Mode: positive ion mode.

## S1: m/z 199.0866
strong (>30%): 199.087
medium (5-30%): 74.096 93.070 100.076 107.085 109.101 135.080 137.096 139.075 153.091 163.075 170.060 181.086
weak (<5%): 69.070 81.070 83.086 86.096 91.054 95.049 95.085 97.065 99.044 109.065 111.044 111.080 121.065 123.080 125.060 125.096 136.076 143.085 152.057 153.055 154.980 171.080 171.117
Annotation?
Tentative composition C12H11N2O+. Elutes at 2.9 min.

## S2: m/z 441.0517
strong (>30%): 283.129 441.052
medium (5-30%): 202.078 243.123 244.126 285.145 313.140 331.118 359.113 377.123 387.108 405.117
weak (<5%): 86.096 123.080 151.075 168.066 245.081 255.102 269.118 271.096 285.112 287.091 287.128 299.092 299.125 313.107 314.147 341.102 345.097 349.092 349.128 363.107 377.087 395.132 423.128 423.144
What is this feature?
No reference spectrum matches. No formula scored well. Fragments with one fitting formula: 168.066 C8H10NO3+, 151.075 C9H11O2+, 86.096 C5H12N+. Elutes at 3.1 min.

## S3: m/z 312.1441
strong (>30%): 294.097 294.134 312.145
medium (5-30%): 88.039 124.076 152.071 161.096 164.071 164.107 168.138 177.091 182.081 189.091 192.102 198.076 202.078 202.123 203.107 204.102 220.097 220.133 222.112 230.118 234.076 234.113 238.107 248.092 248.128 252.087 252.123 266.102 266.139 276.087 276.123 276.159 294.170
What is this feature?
Likely formula C15H21NO6 ([M+H]+, ion C15H22NO6+). This scan alone may not settle the call. Elutes at 2.9 min.
Chance of each structure for C15H21NO6 [M+H]+: Domoic acid, CC(=CC=CC(C)C(=O)O)C1CNC(C(=O)O)C1CC(=O)O 0.33; not listed 0.67

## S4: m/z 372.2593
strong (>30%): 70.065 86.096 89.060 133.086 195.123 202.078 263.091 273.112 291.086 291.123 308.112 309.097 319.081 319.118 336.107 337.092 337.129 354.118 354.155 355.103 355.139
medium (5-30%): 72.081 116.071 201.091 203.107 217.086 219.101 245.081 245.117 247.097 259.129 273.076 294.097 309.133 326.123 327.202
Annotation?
Composition C16H38NO8+; not identified further. This scan alone may not settle the call. Elutes at 3.0 min.

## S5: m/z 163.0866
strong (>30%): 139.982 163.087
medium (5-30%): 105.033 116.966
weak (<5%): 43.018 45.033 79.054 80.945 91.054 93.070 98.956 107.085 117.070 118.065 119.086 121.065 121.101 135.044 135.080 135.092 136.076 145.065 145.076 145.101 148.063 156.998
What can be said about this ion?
Tentative composition C9H11N2O+. Elutes at 3.0 min.

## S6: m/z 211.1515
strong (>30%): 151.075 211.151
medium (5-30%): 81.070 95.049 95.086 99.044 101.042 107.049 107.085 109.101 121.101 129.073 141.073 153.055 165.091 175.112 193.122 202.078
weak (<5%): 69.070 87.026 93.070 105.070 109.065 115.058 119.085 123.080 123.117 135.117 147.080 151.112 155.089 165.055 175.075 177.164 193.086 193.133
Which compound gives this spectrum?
Tentative composition C13H23S+. Some main peaks are unassigned, so the spectrum may be mixed. Elutes at 3.1 min.

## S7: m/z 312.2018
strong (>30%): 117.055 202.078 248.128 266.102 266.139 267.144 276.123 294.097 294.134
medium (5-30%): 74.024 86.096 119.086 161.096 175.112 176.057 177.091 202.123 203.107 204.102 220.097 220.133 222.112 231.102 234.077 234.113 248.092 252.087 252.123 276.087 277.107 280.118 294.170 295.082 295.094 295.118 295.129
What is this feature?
Tentative composition C13H30NO7+. This scan alone may not settle the call. Elutes at 3.1 min.

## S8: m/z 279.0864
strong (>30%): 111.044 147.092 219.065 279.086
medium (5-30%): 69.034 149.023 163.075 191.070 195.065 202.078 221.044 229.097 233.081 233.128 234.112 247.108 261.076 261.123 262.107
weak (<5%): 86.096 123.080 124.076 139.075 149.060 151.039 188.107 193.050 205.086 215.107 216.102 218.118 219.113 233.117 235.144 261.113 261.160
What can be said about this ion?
Tentative composition C14H15O6+. Elutes at 3.0 min.

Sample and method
Mass spectrometer: Orbitrap Exploris 120
Study design: Interlaboratory LC-MS comparison of marine dissolved organic matter and algal extracts. Samples include an algal extract, a marine DOM sample, and mixtures of the two at different ratios, measured in triplicate with blanks and QC.
Preparation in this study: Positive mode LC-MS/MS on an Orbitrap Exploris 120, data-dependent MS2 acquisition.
This injection: material: algal extract mixed with marine dissolved organic matter; method: positive mode, MS2, Orbitrap Exploris 120
Dataset: DOM Interlab LCMS Study - Lab 19
